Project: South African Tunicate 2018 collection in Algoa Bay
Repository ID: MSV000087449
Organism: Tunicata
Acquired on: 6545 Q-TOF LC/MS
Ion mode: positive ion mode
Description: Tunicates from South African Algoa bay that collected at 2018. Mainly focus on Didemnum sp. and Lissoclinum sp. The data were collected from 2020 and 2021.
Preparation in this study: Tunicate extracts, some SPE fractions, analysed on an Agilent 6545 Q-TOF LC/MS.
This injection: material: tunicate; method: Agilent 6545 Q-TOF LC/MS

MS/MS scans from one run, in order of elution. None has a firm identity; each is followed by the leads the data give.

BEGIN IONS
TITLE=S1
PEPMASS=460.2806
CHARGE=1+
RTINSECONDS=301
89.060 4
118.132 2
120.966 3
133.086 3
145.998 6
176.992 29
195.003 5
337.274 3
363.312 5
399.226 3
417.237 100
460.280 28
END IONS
A weak lead: LPE O-16:1, C21H44NO6P, [M+Na]+.
Peak assignments: 145.998 C2H6NNaO3P+; 176.992 C3H7NaO5P+; 195.003 C3H9NaO6P+; 417.237 C19H39NaO6P+ loss of C2H5N; 460.280 precursor

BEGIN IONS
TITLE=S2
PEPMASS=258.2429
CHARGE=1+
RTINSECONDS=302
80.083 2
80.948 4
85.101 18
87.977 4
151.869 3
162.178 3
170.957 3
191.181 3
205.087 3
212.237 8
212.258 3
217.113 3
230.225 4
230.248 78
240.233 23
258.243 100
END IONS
Likely formula C15H31NO2 ([M+H]+, ion C15H32NO2+).
Peak assignments: 85.101 C6H13+; 212.237 C14H30N+ loss of CH2O2; 230.248 C14H32NO+ loss of CO; 240.233 C15H30NO+ loss of H2O; 258.243 precursor

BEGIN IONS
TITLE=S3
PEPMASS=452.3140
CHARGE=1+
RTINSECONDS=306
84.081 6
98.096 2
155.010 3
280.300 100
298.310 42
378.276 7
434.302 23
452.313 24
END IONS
A weak lead: LPE O-17:1, C22H46NO6P, [M+H]+.
Peak assignments: 84.081 C5H10N+; 280.300 C19H38N+; 298.310 C19H40NO+; 378.276 C19H41NO4P+ loss of C3H6O2; 434.302 C22H45NO5P+ loss of H2O; 452.313 precursor

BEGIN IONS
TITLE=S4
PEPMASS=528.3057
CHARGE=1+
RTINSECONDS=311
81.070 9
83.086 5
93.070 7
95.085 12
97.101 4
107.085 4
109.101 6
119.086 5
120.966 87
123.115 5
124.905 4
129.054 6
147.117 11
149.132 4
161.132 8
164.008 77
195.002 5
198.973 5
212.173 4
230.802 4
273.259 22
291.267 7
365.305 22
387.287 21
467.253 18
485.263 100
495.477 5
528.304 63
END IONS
Likely the lipid LPE 20:2 (C25H48NO7P, [M+Na]+).
Peak assignments: 81.070 C6H9+; 83.086 C6H11+; 93.070 C7H9+; 95.085 C7H11+; 97.101 C7H13+; 107.085 C8H11+; 109.101 C8H13+; 119.086 C9H11+; 129.054 C6H9O3+; 147.117 C11H15+; 149.132 C11H17+; 161.132 C12H17+; 164.008 C2H8NNaO4P+; 195.002 C3H9NaO6P+; 291.267 C20H35O+; 365.305 C23H41O3+; 387.287 C23H40NaO3+; 467.253 C23H41NaO6P+ loss of C2H7NO; 485.263 C23H43NaO7P+ loss of C2H5N; 528.304 precursor

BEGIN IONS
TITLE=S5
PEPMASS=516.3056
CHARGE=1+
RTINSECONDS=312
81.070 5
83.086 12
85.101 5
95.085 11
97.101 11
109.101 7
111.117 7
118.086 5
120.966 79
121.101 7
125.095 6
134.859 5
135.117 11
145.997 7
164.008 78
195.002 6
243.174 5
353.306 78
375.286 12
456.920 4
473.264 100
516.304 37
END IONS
[M+Na]+ of C24H48NO7P; a weak lead is CCCCCCCCC=CCCCCCCCC(=O)OCC(COP(=O)(O)OCCN)OC or something close to it. Class: Glycerophospholipids.
Peak assignments: 81.070 C6H9+; 83.086 C6H11+; 85.101 C6H13+; 95.085 C7H11+; 97.101 C7H13+; 109.101 C8H13+; 111.117 C8H15+; 118.086 C5H12NO2+; 121.101 C9H13+; 125.095 C8H13O+; 135.117 C10H15+; 145.997 C2H6NNaO3P+; 164.008 C2H8NNaO4P+; 195.002 C3H9NaO6P+; 243.174 C17H23O+; 353.306 C22H41O3+; 375.286 C22H40NaO3+; 473.264 C22H43NaO7P+ loss of C2H5N; 516.304 precursor

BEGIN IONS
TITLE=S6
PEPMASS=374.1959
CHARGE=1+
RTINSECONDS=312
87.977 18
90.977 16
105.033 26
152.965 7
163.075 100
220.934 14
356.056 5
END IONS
Tentative composition C21H28NO5+.
Ranked candidates for C21H24O5 [M+NH4]+: CC(COC(C)C(C)OC(=O)c1ccccc1)OC(=O)c1ccccc1 (in silico): 0.12; other: 0.88
Peak assignments: 105.033 C7H5O+; 163.075 C10H11O2+

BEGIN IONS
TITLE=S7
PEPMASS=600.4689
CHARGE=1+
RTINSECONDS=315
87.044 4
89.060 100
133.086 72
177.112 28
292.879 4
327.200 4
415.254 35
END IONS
Likely Polidocanol, CCCCCCCCCCCCOCCOCCOCCOCCOCCOCCOCCOCCOCCO or a close isomer (C30H62O10, [M+NH4]+). Class: Organooxygen compounds.
Ranked candidates for C30H62O10 [M+NH4]+: Polidocanol, CCCCCCCCCCCCOCCOCCOCCOCCOCCOCCOCCOCCOCCO: 0.86; other: 0.14
Peak assignments: 89.060 C4H9O2+; 133.086 C6H13O3+; 177.112 C8H17O4+; 415.254 C18H39O10+

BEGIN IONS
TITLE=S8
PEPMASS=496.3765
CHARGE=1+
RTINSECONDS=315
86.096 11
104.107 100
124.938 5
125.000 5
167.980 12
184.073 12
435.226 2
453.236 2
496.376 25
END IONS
Likely the lipid LPC O-17:0 (C25H54NO6P, [M+H]+).
Peak assignments: 86.096 C5H12N+; 104.107 C5H14NO+; 125.000 C2H6O4P+; 184.073 C5H15NO4P+; 496.376 precursor

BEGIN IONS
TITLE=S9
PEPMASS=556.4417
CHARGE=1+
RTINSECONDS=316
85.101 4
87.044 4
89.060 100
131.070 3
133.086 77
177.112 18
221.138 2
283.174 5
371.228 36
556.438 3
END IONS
Likely Octaethylene glycol monododecyl ether, CCCCCCCCCCCCOCCOCCOCCOCCOCCOCCOCCOCCO or a close isomer (C28H58O9, [M+NH4]+). Class: Organooxygen compounds.
Ranked candidates for C28H58O9 [M+NH4]+: Octaethylene glycol monododecyl ether, CCCCCCCCCCCCOCCOCCOCCOCCOCCOCCOCCOCCO: 0.75; other: 0.25
Peak assignments: 89.060 C4H9O2+; 133.086 C6H13O3+; 177.112 C8H17O4+; 371.228 C16H35O9+; 556.438 precursor

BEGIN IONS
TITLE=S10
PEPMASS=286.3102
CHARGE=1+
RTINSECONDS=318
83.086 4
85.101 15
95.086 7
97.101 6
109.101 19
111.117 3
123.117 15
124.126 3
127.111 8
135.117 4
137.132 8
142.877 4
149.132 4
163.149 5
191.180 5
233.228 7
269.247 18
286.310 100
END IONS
Tentative composition C18H40NO+.
Peak assignments: 83.086 C6H11+; 85.101 C6H13+; 95.086 C7H11+; 97.101 C7H13+; 109.101 C8H13+; 111.117 C8H15+; 123.117 C9H15+; 127.111 C8H15O+; 137.132 C10H17+; 286.310 precursor

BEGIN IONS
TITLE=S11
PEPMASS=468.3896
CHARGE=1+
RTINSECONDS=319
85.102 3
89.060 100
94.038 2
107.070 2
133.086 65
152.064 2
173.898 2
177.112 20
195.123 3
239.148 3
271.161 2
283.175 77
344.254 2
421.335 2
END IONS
Likely formula C24H50O7 ([M+NH4]+, ion C24H54NO7+). Class: Organooxygen compounds.
Ranked candidates for C24H50O7 [M+NH4]+: Hexaethylene glycol monododecyl ether, CCCCCCCCCCCCOCCOCCOCCOCCOCCOCCO: 0.38; CCCCCCCCCCC(C)OCCOCCOCCOCCOCCOCCO (in silico): 0.05; other: 0.57
Peak assignments: 283.175 C12H27O7+

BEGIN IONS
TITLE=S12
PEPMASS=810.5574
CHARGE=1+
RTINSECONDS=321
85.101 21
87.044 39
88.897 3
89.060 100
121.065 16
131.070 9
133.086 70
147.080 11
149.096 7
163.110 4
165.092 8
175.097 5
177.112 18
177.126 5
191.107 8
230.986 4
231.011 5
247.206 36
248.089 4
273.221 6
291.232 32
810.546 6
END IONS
[M+NH4]+ of C41H76O14; a weak lead is CCCCCCCCCc1ccc(OCCOCCOCCOCCOCCOCCOCCOCCOCCOCCOCCOCCOCCO)cc1 or something close to it.
Ranked candidates for C41H76O14 [M+NH4]+: CCCCCCCCCc1ccc(OCCOCCOCCOCCOCCOCCOCCOCCOCCOCCOCCOCCOCCO)cc1: 0.23; CCCCCCC(C)(C)c1ccc(OCCOCCOCCOCCOCCOCCOCCOCCOCCOCCOCCOCCOCCO)cc1: 0.05; CCC(C)CCC(CC)c1ccc(OCCOCCOCCOCCOCCOCCOCCOCCOCCOCCOCCOCCOCCO)cc1: 0.05; CCCCCC(C)(CC)c1ccc(OCCOCCOCCOCCOCCOCCOCCOCCOCCOCCOCCOCCOCCO)cc1: 0.03; other: 0.64
Peak assignments: 85.101 C6H13+; 87.044 C4H7O2+; 89.060 C4H9O2+; 121.065 C8H9O+; 131.070 C6H11O3+; 133.086 C6H13O3+; 147.080 C10H11O+; 149.096 C10H13O+; 165.092 C10H13O2+; 175.097 C8H15O4+; 177.112 C8H17O4+; 191.107 C12H15O2+; 247.206 C17H27O+; 273.221 C19H29O+; 291.232 C19H31O2+

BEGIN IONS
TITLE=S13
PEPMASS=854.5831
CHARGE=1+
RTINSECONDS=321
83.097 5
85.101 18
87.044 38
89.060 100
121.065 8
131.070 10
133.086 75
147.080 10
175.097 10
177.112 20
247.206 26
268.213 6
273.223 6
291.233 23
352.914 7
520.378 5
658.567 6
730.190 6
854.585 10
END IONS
[M+NH4]+ of C43H80O15; a weak lead is CCCCCCCCCc1ccc(OCCOCCOCCOCCOCCOCCOCCOCCOCCOCCOCCOCCOCCOCCO)cc1 or something close to it.
Ranked candidates for C43H80O15 [M+NH4]+: CCCCCCCCCc1ccc(OCCOCCOCCOCCOCCOCCOCCOCCOCCOCCOCCOCCOCCOCCO)cc1: 0.33; CCC(C)CCC(CC)c1ccc(OCCOCCOCCOCCOCCOCCOCCOCCOCCOCCOCCOCCOCCOCCO)cc1: 0.06; CCCCCCC(C)(C)c1ccc(OCCOCCOCCOCCOCCOCCOCCOCCOCCOCCOCCOCCOCCOCCO)cc1: 0.04; other: 0.57
Peak assignments: 85.101 C6H13+; 87.044 C4H7O2+; 89.060 C4H9O2+; 121.065 C8H9O+; 131.070 C6H11O3+; 133.086 C6H13O3+; 147.080 C10H11O+; 175.097 C8H15O4+; 177.112 C8H17O4+; 247.206 C17H27O+; 291.233 C19H31O2+; 854.585 precursor

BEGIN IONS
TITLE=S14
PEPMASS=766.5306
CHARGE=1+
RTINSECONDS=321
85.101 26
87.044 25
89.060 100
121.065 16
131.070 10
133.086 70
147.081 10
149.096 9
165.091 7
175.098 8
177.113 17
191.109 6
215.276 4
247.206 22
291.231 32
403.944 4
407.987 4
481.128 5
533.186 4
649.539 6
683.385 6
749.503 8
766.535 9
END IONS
[M+NH4]+ of C39H72O13; a weak lead is CCCCCCCCCc1ccc(OCCOCCOCCOCCOCCOCCOCCOCCOCCOCCOCCOCCO)cc1 or something close to it.
Ranked candidates for C39H72O13 [M+NH4]+: CCCCCCCCCc1ccc(OCCOCCOCCOCCOCCOCCOCCOCCOCCOCCOCCOCCO)cc1: 0.33; CCCCCCC(C)(C)c1ccc(OCCOCCOCCOCCOCCOCCOCCOCCOCCOCCOCCOCCO)cc1: 0.04; other: 0.63
Peak assignments: 85.101 C6H13+; 87.044 C4H7O2+; 89.060 C4H9O2+; 121.065 C8H9O+; 131.070 C6H11O3+; 133.086 C6H13O3+; 149.096 C10H13O+; 165.091 C10H13O2+; 177.113 C8H17O4+; 247.206 C17H27O+; 291.231 C19H31O2+; 749.503 C39H73O13+ loss of NH3; 766.535 precursor

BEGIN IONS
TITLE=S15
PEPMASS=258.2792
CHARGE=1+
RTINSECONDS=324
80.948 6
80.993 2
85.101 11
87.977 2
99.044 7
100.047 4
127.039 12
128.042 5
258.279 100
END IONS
Tentative composition C16H36NO+.

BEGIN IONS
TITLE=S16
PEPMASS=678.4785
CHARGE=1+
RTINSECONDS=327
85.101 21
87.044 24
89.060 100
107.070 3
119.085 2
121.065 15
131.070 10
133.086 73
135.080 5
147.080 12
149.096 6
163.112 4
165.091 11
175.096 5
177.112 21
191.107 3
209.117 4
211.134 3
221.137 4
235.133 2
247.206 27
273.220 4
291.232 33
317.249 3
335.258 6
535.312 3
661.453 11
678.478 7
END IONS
[M+NH4]+ of C35H64O11; a weak lead is CCCCCCCCCc1ccc(OCCOCCOCCOCCOCCOCCOCCOCCOCCOCCO)cc1 or something close to it. Class: Phenol ethers.
Ranked candidates for C35H64O11 [M+NH4]+: CCCCCCCCCc1ccc(OCCOCCOCCOCCOCCOCCOCCOCCOCCOCCO)cc1: 0.18; CCCCCCC(C)(C)c1ccc(OCCOCCOCCOCCOCCOCCOCCOCCOCCOCCO)cc1: 0.14; CC(C)CC(C)CC(C)c1ccc(OCCOCCOCCOCCOCCOCCOCCOCCOCCOCCO)cc1: 0.06; other: 0.62
Peak assignments: 85.101 C6H13+; 87.044 C4H7O2+; 89.060 C4H9O2+; 121.065 C8H9O+; 131.070 C6H11O3+; 133.086 C6H13O3+; 135.080 C9H11O+; 147.080 C10H11O+; 149.096 C10H13O+; 165.091 C10H13O2+; 175.096 C8H15O4+; 177.112 C8H17O4+; 209.117 C12H17O3+; 247.206 C17H27O+; 291.232 C19H31O2+; 335.258 C21H35O3+; 661.453 C35H65O11+ loss of NH3; 678.478 precursor

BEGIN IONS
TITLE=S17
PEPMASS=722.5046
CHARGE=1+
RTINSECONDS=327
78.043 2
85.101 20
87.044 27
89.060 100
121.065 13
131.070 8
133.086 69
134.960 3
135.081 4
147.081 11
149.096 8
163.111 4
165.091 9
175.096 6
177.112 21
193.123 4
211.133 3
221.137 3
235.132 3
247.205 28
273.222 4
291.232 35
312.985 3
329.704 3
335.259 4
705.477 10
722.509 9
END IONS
[M+NH4]+ of C37H68O12; a weak lead is CCCCCCCCCc1ccc(OCCOCCOCCOCCOCCOCCOCCOCCOCCOCCOCCO)cc1 or something close to it. Class: Phenol ethers.
Ranked candidates for C37H68O12 [M+NH4]+: CCCCCCCCCc1ccc(OCCOCCOCCOCCOCCOCCOCCOCCOCCOCCOCCO)cc1: 0.37; CCCCCCC(C)(C)c1ccc(OCCOCCOCCOCCOCCOCCOCCOCCOCCOCCOCCO)cc1: 0.11; CCC(C)CCC(CC)c1ccc(OCCOCCOCCOCCOCCOCCOCCOCCOCCOCCOCCO)cc1: 0.06; other: 0.46
Peak assignments: 85.101 C6H13+; 87.044 C4H7O2+; 89.060 C4H9O2+; 121.065 C8H9O+; 131.070 C6H11O3+; 133.086 C6H13O3+; 135.081 C9H11O+; 147.081 C10H11O+; 149.096 C10H13O+; 163.111 C11H15O+; 165.091 C10H13O2+; 175.096 C8H15O4+; 177.112 C8H17O4+; 247.205 C17H27O+; 273.222 C19H29O+; 291.232 C19H31O2+; 335.259 C21H35O3+; 705.477 C37H69O12+ loss of NH3; 722.509 precursor

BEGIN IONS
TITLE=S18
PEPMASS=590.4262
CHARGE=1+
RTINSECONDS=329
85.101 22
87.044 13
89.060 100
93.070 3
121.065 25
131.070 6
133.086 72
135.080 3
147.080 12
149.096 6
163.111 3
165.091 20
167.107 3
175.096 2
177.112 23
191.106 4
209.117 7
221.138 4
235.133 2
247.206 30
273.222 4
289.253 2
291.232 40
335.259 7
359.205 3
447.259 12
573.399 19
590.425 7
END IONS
[M+NH4]+ of C31H56O9; a weak lead is CCCCCCCCCc1ccc(OCCOCCOCCOCCOCCOCCOCCOCCO)cc1 or something close to it. Class: Phenol ethers.
Ranked candidates for C31H56O9 [M+NH4]+: CCCCCCCCCc1ccc(OCCOCCOCCOCCOCCOCCOCCOCCO)cc1: 0.30; CCCCCCC(C)(C)c1ccc(OCCOCCOCCOCCOCCOCCOCCOCCO)cc1: 0.20; other: 0.50
Peak assignments: 85.101 C6H13+; 87.044 C4H7O2+; 121.065 C8H9O+; 131.070 C6H11O3+; 147.080 C10H11O+; 149.096 C10H13O+; 165.091 C10H13O2+; 191.106 C12H15O2+; 209.117 C12H17O3+; 247.206 C17H27O+; 291.232 C19H31O2+; 447.259 C22H39O9+; 573.399 C31H57O9+ loss of NH3; 590.425 precursor

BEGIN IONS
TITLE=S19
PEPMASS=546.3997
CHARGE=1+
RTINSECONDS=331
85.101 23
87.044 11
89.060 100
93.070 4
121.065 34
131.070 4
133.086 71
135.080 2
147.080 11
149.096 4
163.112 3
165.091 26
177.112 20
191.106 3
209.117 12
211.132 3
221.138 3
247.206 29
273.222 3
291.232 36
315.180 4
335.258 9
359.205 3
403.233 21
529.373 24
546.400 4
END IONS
[M+NH4]+ of C29H52O8; a weak lead is CCCCCCCCCc1ccc(OCCOCCOCCOCCOCCOCCOCCO)cc1 or something close to it. Class: Benzene and substituted derivatives.
Ranked candidates for C29H52O8 [M+NH4]+: CCCCCCCCCc1ccc(OCCOCCOCCOCCOCCOCCOCCO)cc1: 0.22; CCCCCCC(C)(C)c1ccc(OCCOCCOCCOCCOCCOCCOCCO)cc1: 0.18; other: 0.60
Peak assignments: 85.101 C6H13+; 87.044 C4H7O2+; 93.070 C7H9+; 121.065 C8H9O+; 147.080 C10H11O+; 165.091 C10H13O2+; 209.117 C12H17O3+; 247.206 C17H27O+; 291.232 C19H31O2+; 315.180 C16H27O6+; 403.233 C20H35O8+; 529.373 C29H53O8+ loss of NH3; 546.400 precursor
